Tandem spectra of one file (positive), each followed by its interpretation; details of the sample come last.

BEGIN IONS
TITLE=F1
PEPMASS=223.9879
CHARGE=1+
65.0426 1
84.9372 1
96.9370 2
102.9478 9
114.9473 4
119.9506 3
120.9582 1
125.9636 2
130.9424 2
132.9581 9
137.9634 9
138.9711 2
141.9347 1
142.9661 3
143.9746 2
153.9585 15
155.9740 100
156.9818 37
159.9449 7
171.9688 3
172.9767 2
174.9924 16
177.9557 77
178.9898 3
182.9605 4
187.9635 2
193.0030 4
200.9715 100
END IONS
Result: Reads as inorganic or metal-containing ion. (p = 0.80). Retention 6.4 min.

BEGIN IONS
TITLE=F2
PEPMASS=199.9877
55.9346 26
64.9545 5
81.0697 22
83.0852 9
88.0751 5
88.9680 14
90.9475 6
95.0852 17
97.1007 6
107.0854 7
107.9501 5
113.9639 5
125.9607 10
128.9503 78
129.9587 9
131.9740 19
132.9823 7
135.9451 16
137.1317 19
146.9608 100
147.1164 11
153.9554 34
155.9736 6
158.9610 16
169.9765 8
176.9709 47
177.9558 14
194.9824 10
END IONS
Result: Reads as inorganic or metal-containing ion. (p = 0.80). Retention 6.5 min.

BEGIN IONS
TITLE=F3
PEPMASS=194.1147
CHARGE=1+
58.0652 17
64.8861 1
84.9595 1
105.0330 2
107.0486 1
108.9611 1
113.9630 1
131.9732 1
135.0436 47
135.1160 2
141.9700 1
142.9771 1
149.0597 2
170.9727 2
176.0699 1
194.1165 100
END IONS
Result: Ion C11H16NO2+, likely [M+H]+ of C11H15NO2; structure open. (p = 0.86). Retention 6.3 min.
Structure candidates for C11H15NO2 [M+H]+, most likely first: Butyl 4-aminobenzoate, CCCCOC(=O)c1ccc(N)cc1: 0.26; not listed: 0.74
Peaks: 58.0652 = C3H8N+; 135.0436 = C8H7O2+ loss of C3H9N; 194.1165 = C11H16NO2+ precursor

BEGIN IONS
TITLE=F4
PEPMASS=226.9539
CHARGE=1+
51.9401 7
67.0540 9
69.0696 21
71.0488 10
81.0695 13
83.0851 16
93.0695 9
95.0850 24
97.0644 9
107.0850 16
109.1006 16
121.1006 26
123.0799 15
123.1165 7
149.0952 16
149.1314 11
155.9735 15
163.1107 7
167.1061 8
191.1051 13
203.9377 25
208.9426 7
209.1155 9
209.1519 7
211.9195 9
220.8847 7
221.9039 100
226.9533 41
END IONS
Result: Formula: undetermined. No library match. Retention 6.2 min.

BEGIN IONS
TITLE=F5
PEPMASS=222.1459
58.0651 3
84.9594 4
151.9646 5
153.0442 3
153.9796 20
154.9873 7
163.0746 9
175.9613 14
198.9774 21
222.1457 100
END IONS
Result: Tentative composition C11H21NNaO2+. This ion alone may not settle the call. Retention 6.5 min.

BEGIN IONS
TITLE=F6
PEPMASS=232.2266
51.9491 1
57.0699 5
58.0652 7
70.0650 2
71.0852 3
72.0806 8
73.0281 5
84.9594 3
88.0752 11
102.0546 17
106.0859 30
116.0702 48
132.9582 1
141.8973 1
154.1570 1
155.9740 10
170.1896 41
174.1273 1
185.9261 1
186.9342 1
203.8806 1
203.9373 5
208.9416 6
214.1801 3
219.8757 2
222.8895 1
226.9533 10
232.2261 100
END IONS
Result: Ion C13H30NO2+, likely [M+H]+ of C13H29NO2; structure open. (p = 0.81). Retention 6.4 min.
Structure candidates for C13H29NO2 [M+H]+, most likely first: 2-[2-(nonan-2-ylamino)ethoxy]ethanol, CCCCCCCC(C)NCCOCCO: 0.08; 2-[2-(nonylamino)ethoxy]ethanol, CCCCCCCCCNCCOCCO: 0.06; not listed: 0.86
Peaks: 57.0699 = C4H9+; 58.0652 = C3H8N+; 70.0650 = C4H8N+; 71.0852 = C5H11+; 72.0806 = C4H10N+; 73.0281 = C3H5O2+; 88.0752 = C4H10NO+; 106.0859 = C4H12NO2+; 170.1896 = C11H24N+ loss of C2H6O2; 232.2261 = C13H30NO2+ precursor

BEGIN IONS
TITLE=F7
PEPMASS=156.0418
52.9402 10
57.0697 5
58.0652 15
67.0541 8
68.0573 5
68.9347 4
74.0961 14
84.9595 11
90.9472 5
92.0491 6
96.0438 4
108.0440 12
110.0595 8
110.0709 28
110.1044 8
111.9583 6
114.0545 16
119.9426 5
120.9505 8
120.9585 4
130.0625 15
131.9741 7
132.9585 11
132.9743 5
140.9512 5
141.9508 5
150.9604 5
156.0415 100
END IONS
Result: Mass differences fit H3PO4 to 58.0652. Formula: undetermined. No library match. Retention 6.5 min.

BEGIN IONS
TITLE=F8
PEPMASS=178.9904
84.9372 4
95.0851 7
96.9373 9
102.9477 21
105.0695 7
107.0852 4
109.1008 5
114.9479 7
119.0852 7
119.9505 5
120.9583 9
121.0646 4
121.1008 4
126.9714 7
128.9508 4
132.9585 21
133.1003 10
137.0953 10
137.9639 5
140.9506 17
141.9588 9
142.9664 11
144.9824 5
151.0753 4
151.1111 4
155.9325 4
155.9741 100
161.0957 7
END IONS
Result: Reads as inorganic or metal-containing ion. (p = 0.80). Retention 6.5 min.

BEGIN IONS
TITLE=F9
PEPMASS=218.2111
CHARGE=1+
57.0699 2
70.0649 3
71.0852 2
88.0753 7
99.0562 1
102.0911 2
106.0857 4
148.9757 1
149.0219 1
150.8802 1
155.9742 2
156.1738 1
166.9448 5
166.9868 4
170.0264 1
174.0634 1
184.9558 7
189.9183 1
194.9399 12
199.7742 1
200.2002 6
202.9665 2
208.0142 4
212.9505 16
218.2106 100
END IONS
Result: The ion is C12H28NO2+. Retention 6.5 min.

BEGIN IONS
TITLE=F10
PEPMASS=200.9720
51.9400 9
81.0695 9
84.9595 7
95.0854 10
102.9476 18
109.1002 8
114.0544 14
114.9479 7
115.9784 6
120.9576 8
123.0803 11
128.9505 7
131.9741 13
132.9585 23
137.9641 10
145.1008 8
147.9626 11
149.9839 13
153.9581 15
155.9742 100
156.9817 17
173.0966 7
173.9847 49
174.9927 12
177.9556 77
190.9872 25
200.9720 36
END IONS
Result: Reads as inorganic or metal-containing ion. (p = 0.80). Retention 6.5 min.

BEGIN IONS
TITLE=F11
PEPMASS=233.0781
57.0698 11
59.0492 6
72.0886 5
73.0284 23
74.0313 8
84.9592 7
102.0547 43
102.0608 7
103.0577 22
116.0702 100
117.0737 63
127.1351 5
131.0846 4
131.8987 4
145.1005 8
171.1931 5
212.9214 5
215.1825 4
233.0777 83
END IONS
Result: Tentative composition C11H14NaO4+. A better scan would help confirm this. Retention 6.4 min.

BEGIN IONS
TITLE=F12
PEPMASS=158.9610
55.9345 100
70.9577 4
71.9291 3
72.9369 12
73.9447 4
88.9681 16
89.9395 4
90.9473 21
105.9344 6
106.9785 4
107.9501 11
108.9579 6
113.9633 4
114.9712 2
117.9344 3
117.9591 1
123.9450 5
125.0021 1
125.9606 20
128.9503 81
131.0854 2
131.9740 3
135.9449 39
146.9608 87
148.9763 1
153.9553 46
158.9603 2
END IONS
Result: Reads as inorganic or metal-containing ion. (p = 0.80). Retention 6.4 min.

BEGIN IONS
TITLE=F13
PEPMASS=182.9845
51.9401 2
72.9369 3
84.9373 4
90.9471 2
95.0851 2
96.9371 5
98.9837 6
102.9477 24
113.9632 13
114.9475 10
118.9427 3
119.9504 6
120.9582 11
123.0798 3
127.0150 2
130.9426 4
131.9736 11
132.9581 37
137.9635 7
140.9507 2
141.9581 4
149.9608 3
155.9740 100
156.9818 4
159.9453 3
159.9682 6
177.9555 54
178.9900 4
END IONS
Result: Reads as inorganic or metal-containing ion. (p = 0.80). Retention 6.3 min.

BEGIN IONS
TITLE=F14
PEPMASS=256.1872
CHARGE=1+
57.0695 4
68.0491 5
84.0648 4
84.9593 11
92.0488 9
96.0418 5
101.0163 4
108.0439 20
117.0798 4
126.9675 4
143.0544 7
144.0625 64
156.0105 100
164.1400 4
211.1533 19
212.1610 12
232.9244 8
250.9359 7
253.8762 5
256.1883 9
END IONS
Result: Formula: undetermined. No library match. Retention 6.3 min.

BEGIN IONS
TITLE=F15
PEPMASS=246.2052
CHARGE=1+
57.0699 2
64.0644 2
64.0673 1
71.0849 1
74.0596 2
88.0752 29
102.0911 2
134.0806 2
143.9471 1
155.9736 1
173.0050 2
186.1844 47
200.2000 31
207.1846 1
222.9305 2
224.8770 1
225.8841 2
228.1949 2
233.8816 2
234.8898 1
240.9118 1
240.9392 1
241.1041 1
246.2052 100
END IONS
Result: Ion C13H28NO3+, likely [M+H]+ of C13H27NO3; structure open. Class: Carboxylic acids and derivatives. (p = 0.89). Retention 6.3 min.
Peaks: 57.0699 = C4H9+; 88.0752 = C4H10NO+; 134.0806 = C5H12NO3+; 186.1844 = C11H24NO+ loss of C2H4O2; 200.2000 = C12H26NO+ loss of CH2O2; 246.2052 = C13H28NO3+ precursor

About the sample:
Sample metadata: run type: pooled QC; method: laboratory 16
Title: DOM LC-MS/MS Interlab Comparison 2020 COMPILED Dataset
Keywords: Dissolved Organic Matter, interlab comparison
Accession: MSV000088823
